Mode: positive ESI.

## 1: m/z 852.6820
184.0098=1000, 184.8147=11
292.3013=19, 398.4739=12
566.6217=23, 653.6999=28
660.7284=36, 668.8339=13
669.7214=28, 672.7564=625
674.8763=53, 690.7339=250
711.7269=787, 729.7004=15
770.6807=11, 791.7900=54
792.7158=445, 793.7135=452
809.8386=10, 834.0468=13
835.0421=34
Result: Ion formula probably C50H95NO7P+. Some main peaks are unassigned, so the spectrum may be mixed. Elutes at 65.4 min.

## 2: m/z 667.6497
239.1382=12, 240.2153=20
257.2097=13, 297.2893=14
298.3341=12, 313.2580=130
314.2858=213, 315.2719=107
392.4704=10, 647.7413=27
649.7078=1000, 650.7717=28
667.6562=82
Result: Ion formula probably C43H85O4+. What was isolated is the M+2 isotope of that ion. Elutes at 68.2 min.

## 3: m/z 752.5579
360.3664=13, 361.3929=305
364.3597=212, 365.2444=30
387.2263=11, 389.3976=58
390.4448=50, 391.2449=23
392.3146=1000 <C24H42NO3+>, 393.1396=15
481.4543=15, 485.2112=12
486.4216=10, 569.5480=13
602.7764=16, 611.6298=72
628.7157=11, 667.5721=19
671.2123=13, 693.3701=14
694.6223=17, 695.6953=11
709.5594=96, 710.5494=15
734.6412=228, 735.6044=60
Result: Tentatively the lipid PE 38:3 (C43H80NO8P, [M+H-H2O]+). Estimated probability 0.58. Elutes at 76.8 min.

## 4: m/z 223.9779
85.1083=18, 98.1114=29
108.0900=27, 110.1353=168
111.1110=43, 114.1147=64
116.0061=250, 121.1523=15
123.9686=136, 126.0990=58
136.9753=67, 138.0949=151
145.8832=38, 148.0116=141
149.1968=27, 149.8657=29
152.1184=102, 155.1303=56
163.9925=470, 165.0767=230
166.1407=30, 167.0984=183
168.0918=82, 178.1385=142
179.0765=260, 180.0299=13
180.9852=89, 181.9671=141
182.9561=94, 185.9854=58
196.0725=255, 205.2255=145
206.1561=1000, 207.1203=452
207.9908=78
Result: Precursor loses C2H2O to 181.9671. No confident formula. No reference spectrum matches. Elutes at 85.9 min.

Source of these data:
Sample origin: Homo sapiens
Instrument: LTQ Orbitrap Velos
Time: 0 hours
Material: Calu-3 2B4 cells
Method: lipidomics, positive mode
Treatment: MERS-CoV delta4b mutant infection
Study: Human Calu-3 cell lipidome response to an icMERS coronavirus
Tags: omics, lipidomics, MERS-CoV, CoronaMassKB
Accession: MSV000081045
